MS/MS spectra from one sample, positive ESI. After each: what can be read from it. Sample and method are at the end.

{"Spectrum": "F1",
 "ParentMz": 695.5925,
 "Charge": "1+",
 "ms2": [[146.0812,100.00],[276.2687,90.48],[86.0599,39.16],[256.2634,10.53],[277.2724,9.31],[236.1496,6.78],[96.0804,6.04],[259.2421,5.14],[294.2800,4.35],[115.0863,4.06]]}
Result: Tentative formulas, best first: C41H79N2O6+ (78% of fragment height). If C41H79N2O6+: main product ions: 276.2687 C19H34N+, 259.2421 C19H31+, 256.2634 C16H34NO+, 236.1496 C10H22NO5+, 146.0812 C6H12NO3+, 115.0863 C5H11N2O+, 96.0804 C6H10N+, 86.0599 C4H8NO+. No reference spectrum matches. RT = 20.5 min

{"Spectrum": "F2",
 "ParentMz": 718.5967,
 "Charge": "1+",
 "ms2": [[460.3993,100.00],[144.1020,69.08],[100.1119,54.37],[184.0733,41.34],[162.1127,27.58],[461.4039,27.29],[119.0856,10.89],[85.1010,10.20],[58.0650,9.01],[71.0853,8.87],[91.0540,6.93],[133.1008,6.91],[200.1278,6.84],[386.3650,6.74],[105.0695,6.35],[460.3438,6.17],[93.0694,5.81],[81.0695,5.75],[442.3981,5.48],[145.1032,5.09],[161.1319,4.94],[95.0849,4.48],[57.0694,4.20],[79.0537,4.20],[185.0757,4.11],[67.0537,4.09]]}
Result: Tentative formulas, best first: C44H80NO6+ (81% of fragment height). If C44H80NO6+: fragments: 460.3993 C26H54NO5+, 200.1278 C10H18NO3+, 162.1127 C7H16NO3+, 161.1319 C12H17+, 133.1008 C10H13+, 119.0856 C9H11+, 105.0695 C8H9+, 95.0849 C7H11+, 93.0694 C7H9+, 91.0540 C7H7+, 85.1010 C6H13+, 81.0695 C6H9+, 79.0537 C6H7+, 71.0853 C5H11+, 67.0537 C5H7+, 57.0694 C4H9+. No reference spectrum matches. RT = 20.9 min

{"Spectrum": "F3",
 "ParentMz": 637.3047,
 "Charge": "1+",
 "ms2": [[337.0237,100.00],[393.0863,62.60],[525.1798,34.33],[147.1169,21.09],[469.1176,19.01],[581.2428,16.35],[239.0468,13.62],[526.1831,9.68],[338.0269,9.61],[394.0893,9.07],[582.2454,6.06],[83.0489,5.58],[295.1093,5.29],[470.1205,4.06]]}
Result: Likely formula C33H50O8P2 ([M+H]+, ion C33H51O8P2+). Likely class: Organic phosphoric acids and derivatives. (p = 0.80). RT = 20.9 min.
Possible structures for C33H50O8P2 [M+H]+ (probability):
- CC(C)(C)c1ccc(OP2(=O)OCC3(CO2)COP(=O)(Oc2ccc(C(C)(C)C)cc2C(C)(C)C)OC3)c(C(C)(C)C)c1: 0.48
- not listed: 0.52
Peaks:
- 83.0489 C5H7O+
- 147.1169 C11H15+
- 239.0468 C11H12O4P+
- 295.1093 C15H20O4P+
- 337.0237 C11H15O8P2+
- 393.0863 C15H23O8P2+
- 469.1176 C21H27O8P2+
- 525.1798 C25H35O8P2+
- 581.2428 C29H43O8P2+ (loss of C4H8)

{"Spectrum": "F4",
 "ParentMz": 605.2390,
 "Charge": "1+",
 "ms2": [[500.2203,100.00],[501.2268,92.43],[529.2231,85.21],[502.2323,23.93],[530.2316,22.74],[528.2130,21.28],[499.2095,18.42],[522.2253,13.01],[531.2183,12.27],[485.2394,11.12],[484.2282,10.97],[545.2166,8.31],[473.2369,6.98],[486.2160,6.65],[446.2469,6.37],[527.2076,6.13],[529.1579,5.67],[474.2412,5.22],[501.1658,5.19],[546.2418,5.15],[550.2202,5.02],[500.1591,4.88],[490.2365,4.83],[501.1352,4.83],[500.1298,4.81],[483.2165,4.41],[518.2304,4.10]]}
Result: [M+H]+ of C35H32N4O6; best candidate, uncertain: C=Cc1c(C)c2cc3nc(c4c5[nH]c(cc6nc(cc1[nH]2)C(C)=C6CC)c(C)c5C(=O)C4(O)C(=O)OC)C(C=CC(=O)O)=C3C. Likely class: Tetrapyrroles and derivatives. (p = 0.52). RT = 20.9 min.
Possible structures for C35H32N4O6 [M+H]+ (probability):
- C=Cc1c(C)c2cc3nc(c4c5[nH]c(cc6nc(cc1[nH]2)C(C)=C6CC)c(C)c5C(=O)C4(O)C(=O)OC)C(C=CC(=O)O)=C3C: 0.52
- not listed: 0.48
Peaks:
- 446.2469 C32H32NO+
- 484.2282 C34H30NO2+
- 486.2160 C32H28N3O2+
- 490.2365 C33H32NO3+
- 500.1591 C31H22N3O4+
- 522.2253 C31H30N4O4+•
- 527.2076 C33H27N4O3+ (loss of C2H6O3)
- 528.2130 C30H30N3O6+ (loss of C5H3N)
- 529.2231 C33H29N4O3+ (loss of C2H4O3)
- 545.2166 C33H29N4O4+ (loss of C2H4O2)

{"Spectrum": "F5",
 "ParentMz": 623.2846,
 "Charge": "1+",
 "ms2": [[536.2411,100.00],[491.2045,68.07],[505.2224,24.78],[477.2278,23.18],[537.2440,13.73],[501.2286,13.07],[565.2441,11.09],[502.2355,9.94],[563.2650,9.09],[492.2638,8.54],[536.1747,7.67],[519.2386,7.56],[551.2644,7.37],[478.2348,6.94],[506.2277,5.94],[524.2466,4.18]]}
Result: Best ion formula, uncertain: C36H39N4O6+. A better scan would help confirm this. (p = 0.67). RT = 20.7 min.
Possible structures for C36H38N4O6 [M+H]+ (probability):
- C=Cc1c2[nH]c(c1C)C=C1NC(=C3c4[nH]c(c(C)c4C(=O)C3C(=O)OC)C=c3[nH]c(c(C=O)c3CC)=C2)C(CCC(=O)OC)C1C: 0.09
- CC1=C(CCC(=O)O)c2cc3nc(cc4[nH]c(cc5[nH]c(cc1n2)c(C)c5C(C)C=O)c(C)c4C(C)C=O)C(C)=C3CCC(=O)O: 0.04
- not listed: 0.87
Peaks:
- 477.2278 C30H29N4O2+
- 491.2045 C27H29N3O6+•
- 492.2638 C32H34N3O2+
- 501.2286 C32H29N4O2+
- 505.2224 C31H29N4O3+
- 519.2386 C32H31N4O3+
- 551.2644 C33H35N4O4+ (loss of C3H4O2)
- 563.2650 C34H35N4O4+ (loss of C2H4O2)
- 565.2441 C33H33N4O5+ (loss of C3H6O)

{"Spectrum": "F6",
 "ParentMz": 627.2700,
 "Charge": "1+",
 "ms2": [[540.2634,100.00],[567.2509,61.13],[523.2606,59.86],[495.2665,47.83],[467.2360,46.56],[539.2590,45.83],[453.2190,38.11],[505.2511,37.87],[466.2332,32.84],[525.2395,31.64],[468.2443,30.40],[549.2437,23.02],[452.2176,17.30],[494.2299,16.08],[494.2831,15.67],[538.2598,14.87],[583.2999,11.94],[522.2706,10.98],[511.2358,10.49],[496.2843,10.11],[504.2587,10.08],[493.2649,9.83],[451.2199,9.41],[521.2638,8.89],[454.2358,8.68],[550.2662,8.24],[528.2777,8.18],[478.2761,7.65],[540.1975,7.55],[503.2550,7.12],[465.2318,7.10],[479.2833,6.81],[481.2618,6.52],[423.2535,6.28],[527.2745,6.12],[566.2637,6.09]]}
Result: Formula: undetermined. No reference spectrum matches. RT = 20.8 min

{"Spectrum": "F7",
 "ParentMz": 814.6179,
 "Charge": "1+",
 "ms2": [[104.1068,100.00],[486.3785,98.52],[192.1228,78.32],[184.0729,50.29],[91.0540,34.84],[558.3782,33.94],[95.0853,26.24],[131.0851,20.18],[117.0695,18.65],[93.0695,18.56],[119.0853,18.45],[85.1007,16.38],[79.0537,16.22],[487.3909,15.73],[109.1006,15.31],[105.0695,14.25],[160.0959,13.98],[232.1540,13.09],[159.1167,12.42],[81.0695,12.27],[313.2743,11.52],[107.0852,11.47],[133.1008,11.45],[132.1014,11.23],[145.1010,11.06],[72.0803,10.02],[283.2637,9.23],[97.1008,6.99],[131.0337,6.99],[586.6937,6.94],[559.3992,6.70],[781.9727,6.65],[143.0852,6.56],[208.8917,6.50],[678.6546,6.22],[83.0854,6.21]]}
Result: By mass alone: 159.1167 C12H15+, 145.1010 C11H13+, 143.0852 C11H11+, 133.1008 C10H13+, 132.1014 C6H14NO2+, 131.0851 C10H11+, 131.0337 C5H7O4+, 119.0853 C9H11+, 117.0695 C9H9+, 109.1006 C8H13+, 107.0852 C8H11+, 105.0695 C8H9+, 104.1068 C5H14NO+, 97.1008 C7H13+, 95.0853 C7H11+, 93.0695 C7H9+, 91.0540 C7H7+, 85.1007 C6H13+, 83.0854 C6H11+, 81.0695 C6H9+, 79.0537 C6H7+, 72.0803 C4H10N+. Possible markers: 104.1068 (choline), 91.0540 (benzyl or tropylium). Formula: undetermined. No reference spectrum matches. RT = 21.0 min

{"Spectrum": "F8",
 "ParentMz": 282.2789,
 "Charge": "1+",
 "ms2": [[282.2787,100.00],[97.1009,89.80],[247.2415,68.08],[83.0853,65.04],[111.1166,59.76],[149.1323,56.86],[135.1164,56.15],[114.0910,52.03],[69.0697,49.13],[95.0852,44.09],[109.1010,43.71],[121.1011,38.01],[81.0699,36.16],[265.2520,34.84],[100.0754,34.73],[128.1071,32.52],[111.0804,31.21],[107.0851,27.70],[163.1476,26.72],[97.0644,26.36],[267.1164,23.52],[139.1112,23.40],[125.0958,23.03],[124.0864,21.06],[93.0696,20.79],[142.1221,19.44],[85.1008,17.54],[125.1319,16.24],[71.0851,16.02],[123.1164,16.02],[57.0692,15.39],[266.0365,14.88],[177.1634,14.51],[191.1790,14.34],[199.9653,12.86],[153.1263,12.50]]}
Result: Tentatively the lipid FA 18:1 amide (C18H35NO, [M+H]+). (p = 0.51). RT = 20.7 min.
Peaks:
- 57.0692 C4H9+
- 69.0697 C5H9+
- 71.0851 C5H11+
- 81.0699 C6H9+
- 83.0853 C6H11+
- 85.1008 C6H13+
- 93.0696 C7H9+
- 95.0852 C7H11+
- 97.0644 C6H9O+
- 97.1009 C7H13+
- 100.0754 C5H10NO+
- 107.0851 C8H11+
- 109.1010 C8H13+
- 111.0804 C7H11O+
- 111.1166 C8H15+
- 114.0910 C6H12NO+
- 121.1011 C9H13+
- 123.1164 C9H15+
- 125.0958 C8H13O+
- 125.1319 C9H17+
- 128.1071 C7H14NO+
- 135.1164 C10H15+
- 139.1112 C9H15O+
- 142.1221 C8H16NO+
- 149.1323 C11H17+
- 153.1263 C10H17O+
- 247.2415 C18H31+ (loss of H2O + NH3)
- 265.2520 C18H33O+ (loss of NH3)
- 282.2787 C18H36NO+ precursor

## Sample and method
Source given for the study: environmental samples
MS platform: Q Exactive
Preparation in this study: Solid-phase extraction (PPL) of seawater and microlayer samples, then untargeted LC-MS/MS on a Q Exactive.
Setting: seaspray mesocosm
Material: total organic matter
Extract: solid-phase extraction (PPL)
Dataset: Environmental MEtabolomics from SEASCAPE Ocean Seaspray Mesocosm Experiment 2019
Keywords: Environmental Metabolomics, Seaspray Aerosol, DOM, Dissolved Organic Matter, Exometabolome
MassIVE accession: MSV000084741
